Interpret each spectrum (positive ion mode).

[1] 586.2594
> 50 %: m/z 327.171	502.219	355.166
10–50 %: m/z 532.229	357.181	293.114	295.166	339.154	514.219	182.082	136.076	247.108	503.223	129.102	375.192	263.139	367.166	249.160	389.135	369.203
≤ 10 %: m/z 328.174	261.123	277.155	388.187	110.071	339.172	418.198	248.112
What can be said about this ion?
Precursor loses 3 H2O to 532.229. Low-mass fragments fit 136.076 C8H10NO+, 110.071 C5H8N3+. Commonly read as 136.076 (tyrosine immonium), though other structures fit. Formula: undetermined. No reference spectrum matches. Elutes at 80 s.

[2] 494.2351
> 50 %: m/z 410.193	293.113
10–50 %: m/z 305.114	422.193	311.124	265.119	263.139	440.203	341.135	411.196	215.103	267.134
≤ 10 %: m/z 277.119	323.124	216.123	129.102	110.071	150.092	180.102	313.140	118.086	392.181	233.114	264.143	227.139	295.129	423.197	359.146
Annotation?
C20H36N3O11+; most likely C20H35N3O11 as [M+H]+. No structure assigned. Elutes at 81 s.
Ranked candidates for C20H35N3O11 [M+H]+: CC(C)C(NC(=O)C(CC(=O)O)NC(=O)C(NCC(=O)C(O)C(O)C(O)CO)C(C)C)C(=O)O (in silico) (13%); not listed (87%)
Fragment ions: 110.071 = C5H8N3+; 118.086 = C5H12NO2+; 150.092 = C9H12NO+; 180.102 = C10H14NO2+; 215.103 = C9H15N2O4+; 216.123 = C10H18NO4+; 227.139 = C11H19N2O3+; 233.114 = C9H17N2O5+; 263.139 = C14H19N2O3+; 265.119 = C13H17N2O4+; 267.134 = C13H19N2O4+; 313.140 = C14H21N2O6+; 359.146 = C15H23N2O8+; 392.181 = C19H26N3O6+; 410.193 = C19H28N3O7+ (CH8O4 lost); 422.193 = C20H28N3O7+ (H8O4 lost); 440.203 = C20H30N3O8+ (3 H2O lost)

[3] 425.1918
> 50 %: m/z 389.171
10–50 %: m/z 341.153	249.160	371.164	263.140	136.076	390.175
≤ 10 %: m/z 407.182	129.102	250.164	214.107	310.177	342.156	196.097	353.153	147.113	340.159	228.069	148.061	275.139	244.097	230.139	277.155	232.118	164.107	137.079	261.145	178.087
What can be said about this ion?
C20H29N2O8+; most likely C20H28N2O8 as [M+H]+. No structure assigned. Likely class: Carboxylic acids and derivatives. A better scan would help confirm this. Elutes at 82 s.
Ranked candidates for C20H28N2O8 [M+H]+: O=C(O)C(Cc1ccccc1)NC(=O)C1CCCN1CC(=O)C(O)C(O)C(O)CO (in silico) (6%); O=C(O)C(Cc1ccccc1)NC(=O)C1CCCN1CC1(O)OC(CO)C(O)C1O (in silico) (6%); not listed (88%)
Fragment ions: 136.076 = C8H10NO+; 249.160 = C14H21N2O2+; 263.140 = C14H19N2O3+; 389.171 = C20H25N2O6+ (2 H2O lost); 407.182 = C20H27N2O7+ (H2O lost)

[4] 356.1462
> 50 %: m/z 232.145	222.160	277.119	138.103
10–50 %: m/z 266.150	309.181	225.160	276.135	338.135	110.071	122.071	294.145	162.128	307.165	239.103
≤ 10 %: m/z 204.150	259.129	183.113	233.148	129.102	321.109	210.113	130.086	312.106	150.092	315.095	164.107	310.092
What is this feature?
Precursor loses H2O to 338.135. Formula candidates: C15H22N3O7+, score 0.76. The first would be C15H21N3O7 as [M+H]+. Assuming C15H22N3O7+: fragment formulas: 338.135 C15H20N3O6+, 321.109 C15H17N2O6+, 310.092 C14H16NO7+, 294.145 C14H20N3O4+, 277.119 C14H17N2O4+, 276.135 C14H18N3O3+, 266.150 C13H20N3O3+, 259.129 C11H19N2O5+, 239.103 C11H15N2O4+, 232.145 C13H18N3O+, 225.160 C12H21N2O2+, 222.160 C12H20N3O+, 210.113 C11H16NO3+, 204.150 C12H18N3+, 183.113 C9H15N2O2+, 164.107 C10H14NO+, 162.128 C11H16N+, 150.092 C9H12NO+, 138.103 C7H12N3+, 130.086 C6H12NO2+, 122.071 C6H8N3+, 110.071 C5H8N3+. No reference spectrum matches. Elutes at 83 s.

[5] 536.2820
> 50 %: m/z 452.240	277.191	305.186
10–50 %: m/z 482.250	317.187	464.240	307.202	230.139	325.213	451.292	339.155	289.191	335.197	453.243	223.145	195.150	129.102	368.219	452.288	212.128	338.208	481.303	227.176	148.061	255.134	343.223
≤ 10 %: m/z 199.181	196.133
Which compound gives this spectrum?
Precursor loses 3 H2O to 482.250. Low-mass fragments fit 148.061 C5H10NO4+. Formula: undetermined. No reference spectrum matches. Elutes at 84 s.

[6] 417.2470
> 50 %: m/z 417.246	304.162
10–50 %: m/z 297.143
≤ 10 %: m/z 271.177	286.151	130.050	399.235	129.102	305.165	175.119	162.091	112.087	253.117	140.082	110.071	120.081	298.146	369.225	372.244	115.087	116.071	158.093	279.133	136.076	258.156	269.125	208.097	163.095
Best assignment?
Best ion formula, uncertain: C17H33N6O6+. A better scan would help confirm this. Elutes at 85 s.
Fragment ions: 110.071 = C5H8N3+; 112.087 = C5H10N3+; 115.087 = C5H11N2O+; 116.071 = C5H10NO2+; 130.050 = C5H8NO3+; 140.082 = C6H10N3O+; 162.091 = C10H12NO+; 175.119 = C6H15N4O2+; 271.177 = C12H23N4O3+; 286.151 = C11H20N5O4+; 297.143 = C12H19N5O4+•; 304.162 = C11H22N5O5+; 369.225 = C16H29N6O4+ (CH4O2 lost); 399.235 = C17H31N6O5+ (H2O lost); 417.246 = C17H33N6O6+ precursor

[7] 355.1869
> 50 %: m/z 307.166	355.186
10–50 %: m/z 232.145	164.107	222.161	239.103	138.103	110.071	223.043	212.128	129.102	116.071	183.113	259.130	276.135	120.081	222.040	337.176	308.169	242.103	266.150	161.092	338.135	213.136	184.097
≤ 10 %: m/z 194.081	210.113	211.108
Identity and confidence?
Best ion formula, uncertain: C17H27N2O6+. A better scan would help confirm this. Elutes at 85 s.
Fragment ions: 116.071 = C5H10NO2+; 161.092 = C6H13N2O3+; 164.107 = C10H14NO+; 183.113 = C9H15N2O2+; 184.097 = C9H14NO3+; 194.081 = C10H12NO3+; 210.113 = C11H16NO3+; 211.108 = C10H15N2O3+; 212.128 = C11H18NO3+; 239.103 = C11H15N2O4+; 242.103 = C11H16NO5+; 259.130 = C11H19N2O5+ (C6H8O lost); 307.166 = C16H23N2O4+ (CH4O2 lost); 337.176 = C17H25N2O5+ (H2O lost); 355.186 = C17H27N2O6+ precursor

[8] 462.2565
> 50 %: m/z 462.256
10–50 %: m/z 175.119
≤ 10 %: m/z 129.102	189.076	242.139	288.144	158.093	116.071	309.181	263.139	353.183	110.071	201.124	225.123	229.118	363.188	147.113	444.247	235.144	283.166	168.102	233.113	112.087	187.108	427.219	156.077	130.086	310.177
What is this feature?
Best ion formula, uncertain: C19H36N5O8+. This ion alone may not settle the call. Elutes at 86 s.
Fragment ions: 110.071 = C5H8N3+; 112.087 = C5H10N3+; 116.071 = C5H10NO2+; 130.086 = C6H12NO2+; 147.113 = C6H15N2O2+; 156.077 = C6H10N3O2+; 158.093 = C6H12N3O2+; 168.102 = C9H14NO2+; 175.119 = C6H15N4O2+; 187.108 = C8H15N2O3+; 189.076 = C8H13O5+; 201.124 = C9H17N2O3+; 225.123 = C11H17N2O3+; 229.118 = C10H17N2O4+; 233.113 = C9H17N2O5+; 235.144 = C13H19N2O2+; 242.139 = C12H20NO4+; 283.166 = C14H23N2O4+; 288.144 = C13H22NO6+; 309.181 = C16H25N2O4+; 310.177 = C15H24N3O4+; 353.183 = C16H25N4O5+; 363.188 = C14H27N4O7+ (C5H9NO lost); 427.219 = C19H31N4O7+ (H2O + NH3 lost); 444.247 = C19H34N5O7+ (H2O lost); 462.256 = C19H36N5O8+ precursor

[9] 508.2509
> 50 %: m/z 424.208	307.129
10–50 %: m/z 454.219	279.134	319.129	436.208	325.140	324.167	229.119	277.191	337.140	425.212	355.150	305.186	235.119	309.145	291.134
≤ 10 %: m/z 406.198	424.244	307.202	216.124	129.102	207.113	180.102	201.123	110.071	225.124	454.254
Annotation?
Precursor loses 3 H2O to 454.219. Low-mass fragments fit 110.071 C5H8N3+. Formula: undetermined. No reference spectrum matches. Elutes at 87 s.

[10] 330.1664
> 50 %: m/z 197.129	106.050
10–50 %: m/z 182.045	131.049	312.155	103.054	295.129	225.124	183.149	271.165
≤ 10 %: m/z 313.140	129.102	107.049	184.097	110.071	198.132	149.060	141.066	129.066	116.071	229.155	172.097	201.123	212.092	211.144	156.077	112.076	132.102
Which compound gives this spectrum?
C14H24N3O6+; most likely C14H23N3O6 as [M+H]+. No structure assigned. Elutes at 88 s.
Fragment ions: 103.054 = C8H7+; 106.050 = C3H8NO3+; 107.049 = C7H7O+; 110.071 = C5H8N3+; 112.076 = C6H10NO+; 116.071 = C5H10NO2+; 129.066 = C5H9N2O2+; 131.049 = C9H7O+; 141.066 = C6H9N2O2+; 149.060 = C9H9O2+; 156.077 = C6H10N3O2+; 172.097 = C8H14NO3+; 182.045 = C8H8NO4+; 183.149 = C10H19N2O+; 184.097 = C9H14NO3+; 197.129 = C10H17N2O2+; 201.123 = C9H17N2O3+; 211.144 = C11H19N2O2+; 212.092 = C10H14NO4+; 225.124 = C11H17N2O3+; 229.155 = C11H21N2O3+; 271.165 = C13H23N2O4+ (CHNO2 lost); 295.129 = C14H19N2O5+ (H2O + NH3 lost); 312.155 = C14H22N3O5+ (H2O lost); 313.140 = C14H21N2O6+ (NH3 lost)

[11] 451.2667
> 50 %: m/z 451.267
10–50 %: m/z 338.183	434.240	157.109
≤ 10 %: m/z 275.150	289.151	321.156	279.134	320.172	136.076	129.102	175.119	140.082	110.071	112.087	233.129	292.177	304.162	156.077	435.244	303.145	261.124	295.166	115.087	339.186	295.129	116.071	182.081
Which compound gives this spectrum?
Tentatively Arg-Tyr-Ile, CCC(C)C(NC(=O)C(Cc1ccc(O)cc1)NC(=O)C(N)CCCN=C(N)N)C(=O)O or a related isomer (C21H34N6O5, [M+H]+). Likely class: Polypeptides. Elutes at 88 s.
Ranked candidates for C21H34N6O5 [M+H]+: Arg-Tyr-Ile, CCC(C)C(NC(=O)C(Cc1ccc(O)cc1)NC(=O)C(N)CCCN=C(N)N)C(=O)O (5%); Arg-Tyr-Leu, CC(C)CC(NC(=O)C(Cc1ccc(O)cc1)NC(=O)C(N)CCCN=C(N)N)C(=O)O (5%); not listed (90%)
Fragment ions: 110.071 = C5H8N3+; 112.087 = C5H10N3+; 115.087 = C5H11N2O+; 116.071 = C5H10NO2+; 136.076 = C8H10NO+; 140.082 = C6H10N3O+; 156.077 = C6H10N3O2+; 157.109 = C6H13N4O+; 175.119 = C6H15N4O2+; 182.081 = C9H12NO3+; 233.129 = C13H17N2O2+; 261.124 = C14H17N2O3+; 275.150 = C14H19N4O2+; 279.134 = C14H19N2O4+; 289.151 = C11H21N4O5+; 292.177 = C14H22N5O2+; 295.129 = C14H19N2O5+; 295.166 = C15H23N2O4+; 303.145 = C15H19N4O3+; 304.162 = C11H22N5O5+; 320.172 = C15H22N5O3+; 321.156 = C15H21N4O4+; 338.183 = C15H24N5O4+; 434.240 = C21H32N5O5+ (NH3 lost); 451.267 = C21H35N6O5+ precursor

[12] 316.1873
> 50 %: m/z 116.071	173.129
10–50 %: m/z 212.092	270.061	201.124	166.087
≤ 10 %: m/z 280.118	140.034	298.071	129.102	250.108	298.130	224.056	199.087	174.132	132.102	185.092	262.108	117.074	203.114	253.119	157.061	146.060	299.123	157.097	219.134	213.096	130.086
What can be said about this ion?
Tentatively Leu-Ser-Pro, CC(C)CC(N)C(=O)NC(CO)C(=O)N1CCCC1C(=O)O or a related isomer (C14H25N3O5, [M+H]+). Likely class: Carboxylic acids and derivatives. Elutes at 90 s.
Fragment ions: 116.071 = C5H10NO2+; 140.034 = C6H6NO3+; 166.087 = C9H12NO2+; 173.129 = C8H17N2O2+; 201.124 = C9H17N2O3+; 212.092 = C10H14NO4+

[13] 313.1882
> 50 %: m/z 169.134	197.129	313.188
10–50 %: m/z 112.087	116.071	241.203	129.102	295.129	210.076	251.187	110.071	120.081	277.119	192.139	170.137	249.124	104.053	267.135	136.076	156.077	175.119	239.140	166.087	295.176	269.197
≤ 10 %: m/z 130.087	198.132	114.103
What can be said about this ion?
Low-mass fragments fit 169.134 C9H17N2O+, 156.077 C6H10N3O2+, 136.076 C8H10NO+, 130.087 C6H12NO2+, 116.071 C5H10NO2+, 114.103 C5H12N3+, 112.087 C5H10N3+, 110.071 C5H8N3+. Commonly read as 110.071 (histidine immonium), though other structures fit. Formula candidates: C14H25N4O4+, score 0.43. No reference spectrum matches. Elutes at 90 s.

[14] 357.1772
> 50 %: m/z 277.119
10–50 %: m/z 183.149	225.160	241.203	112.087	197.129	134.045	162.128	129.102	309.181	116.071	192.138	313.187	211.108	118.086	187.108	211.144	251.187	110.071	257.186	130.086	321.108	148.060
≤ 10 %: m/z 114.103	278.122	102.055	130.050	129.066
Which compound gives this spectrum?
Precursor loses CO2 to 313.187. Formula candidates: C15H25N4O6+, score 0.50. The first would be C15H24N4O6 as [M+H]+. Assuming C15H25N4O6+: peaks explained: 313.187 C14H25N4O4+, 277.119 C14H17N2O4+, 257.186 C13H25N2O3+, 251.187 C13H23N4O+, 241.203 C12H25N4O+, 225.160 C12H21N2O2+, 211.144 C11H19N2O2+, 211.108 C10H15N2O3+, 197.129 C10H17N2O2+, 192.138 C12H18NO+, 187.108 C8H15N2O3+, 183.149 C10H19N2O+, 162.128 C11H16N+, 148.060 C5H10NO4+, 134.045 C4H8NO4+, 130.086 C6H12NO2+, 130.050 C5H8NO3+, 129.066 C5H9N2O2+, 118.086 C5H12NO2+, 116.071 C5H10NO2+, 114.103 C5H12N3+, 112.087 C5H10N3+, 110.071 C5H8N3+, 102.055 C4H8NO2+. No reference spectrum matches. Elutes at 90 s.

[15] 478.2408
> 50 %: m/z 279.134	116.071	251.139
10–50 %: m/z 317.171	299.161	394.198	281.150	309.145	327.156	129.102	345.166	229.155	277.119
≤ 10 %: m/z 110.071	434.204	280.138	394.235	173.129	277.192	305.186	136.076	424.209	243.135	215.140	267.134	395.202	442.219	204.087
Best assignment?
Low-mass fragments fit 173.129 C8H17N2O2+, 136.076 C8H10NO+, 116.071 C5H10NO2+, 110.071 C5H8N3+. Formula: undetermined. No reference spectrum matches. Elutes at 90 s.

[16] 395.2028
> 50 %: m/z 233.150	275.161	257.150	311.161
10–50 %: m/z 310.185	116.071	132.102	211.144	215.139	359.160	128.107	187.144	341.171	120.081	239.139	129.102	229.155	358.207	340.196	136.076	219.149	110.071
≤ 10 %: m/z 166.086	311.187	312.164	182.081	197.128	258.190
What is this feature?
Best ion formula, uncertain: C16H31N2O9+. Elutes at 91 s.
Fragment ions: 116.071 = C5H10NO2+; 128.107 = C7H14NO+; 132.102 = C6H14NO2+; 136.076 = C8H10NO+; 166.086 = C9H12NO2+; 182.081 = C9H12NO3+; 187.144 = C9H19N2O2+; 197.128 = C10H17N2O2+; 211.144 = C11H19N2O2+; 215.139 = C10H19N2O3+; 219.149 = C13H19N2O+; 229.155 = C11H21N2O3+; 233.150 = C10H21N2O4+; 257.150 = C12H21N2O4+; 275.161 = C12H23N2O5+; 311.161 = C15H23N2O5+ (CH8O4 lost); 340.196 = C14H30NO8+ (C2HNO lost); 341.171 = C16H25N2O6+ (3 H2O lost)

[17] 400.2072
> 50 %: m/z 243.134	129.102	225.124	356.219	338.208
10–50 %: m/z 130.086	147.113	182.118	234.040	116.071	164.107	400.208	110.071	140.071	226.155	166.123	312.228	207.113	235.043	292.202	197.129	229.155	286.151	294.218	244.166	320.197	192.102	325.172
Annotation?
Precursor loses CO2 to 356.219, C8H13NO5 to 197.129. Low-mass fragments fit 166.123 C10H16NO+, 164.107 C10H14NO+, 147.113 C6H15N2O2+, 140.071 C7H10NO2+, 130.086 C6H12NO2+, 116.071 C5H10NO2+, 110.071 C5H8N3+. Commonly read as 110.071 (histidine immonium), though other structures fit. Formula: undetermined. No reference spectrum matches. Elutes at 91 s.

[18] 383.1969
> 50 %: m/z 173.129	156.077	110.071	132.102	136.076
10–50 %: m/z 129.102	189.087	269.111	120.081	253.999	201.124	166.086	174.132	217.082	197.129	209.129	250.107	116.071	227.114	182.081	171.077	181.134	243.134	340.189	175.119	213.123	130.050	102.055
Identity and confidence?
Low-mass fragments fit 173.129 C8H17N2O2+, 171.077 C7H11N2O3+, 156.077 C6H10N3O2+, 136.076 C8H10NO+, 132.102 C6H14NO2+, 130.050 C5H8NO3+, 116.071 C5H10NO2+, 110.071 C5H8N3+, 102.055 C4H8NO2+. Commonly read as 136.076 (tyrosine immonium), 110.071 (histidine immonium), though other structures fit. Formula: undetermined. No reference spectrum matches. Elutes at 93 s.

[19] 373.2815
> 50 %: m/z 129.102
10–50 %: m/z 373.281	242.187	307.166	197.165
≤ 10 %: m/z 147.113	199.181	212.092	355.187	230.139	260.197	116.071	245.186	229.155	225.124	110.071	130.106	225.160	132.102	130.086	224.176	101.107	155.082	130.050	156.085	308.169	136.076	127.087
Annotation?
Tentatively Leu-Lys-Leu, CC(C)CC(N)C(=O)NC(CCCCN)C(=O)NC(CC(C)C)C(=O)O or a related isomer (C18H36N4O4, [M+H]+). Elutes at 93 s.
Fragment ions: 110.071 = C5H8N3+; 116.071 = C5H10NO2+; 147.113 = C6H15N2O2+; 197.165 = C11H21N2O+; 199.181 = C11H23N2O+; 225.160 = C12H21N2O2+; 229.155 = C11H21N2O3+; 230.139 = C11H20NO4+; 242.187 = C12H24N3O2+; 245.186 = C12H25N2O3+; 260.197 = C12H26N3O3+; 373.281 = C18H37N4O4+ precursor

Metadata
Organism or sample type: Methylibium sp. YR605
Mass spectrometer: Q Exactive
Study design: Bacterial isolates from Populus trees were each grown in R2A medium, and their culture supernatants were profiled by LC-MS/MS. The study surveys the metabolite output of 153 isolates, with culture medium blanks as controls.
This injection: strain: Methylibium sp. YR605; medium: R2A; extract: methanol-water (1:1); method: C18 reverse phase, positive mode, Q Exactive; material: culture supernatant
Title: Populus trees 153 microbial isolates
